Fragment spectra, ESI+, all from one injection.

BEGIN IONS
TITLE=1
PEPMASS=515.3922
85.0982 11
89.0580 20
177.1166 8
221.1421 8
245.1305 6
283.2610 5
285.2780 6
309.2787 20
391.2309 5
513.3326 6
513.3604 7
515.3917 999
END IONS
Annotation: Ion formula probably C27H56NaO7+. This scan alone may not settle the call. Observed at 438 s.

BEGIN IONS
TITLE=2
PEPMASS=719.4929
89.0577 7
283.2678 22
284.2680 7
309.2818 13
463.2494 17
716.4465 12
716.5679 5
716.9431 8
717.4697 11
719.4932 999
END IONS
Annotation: Ion formula probably C36H72NaO12+. This scan alone may not settle the call. Observed at 438 s.

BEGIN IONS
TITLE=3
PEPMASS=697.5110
89.0583 63
102.0670 11
133.0843 37
134.0923 13
177.1115 52 C8H17O4+
199.1373 14
221.1386 21
265.1615 20
283.2637 999 C18H35O2+
284.2672 210
285.2771 20
309.1917 14
309.2809 16
311.2913 13
315.2912 12
328.2958 13
415.3443 31
693.5054 17
694.4514 47
694.9506 26
695.4528 27
697.5134 134 C36H73O12+ precursor
END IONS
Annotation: Ion formula probably C36H73O12+. Another ion of the same compound would help confirm this. Confidence 0.78. Observed at 440 s.
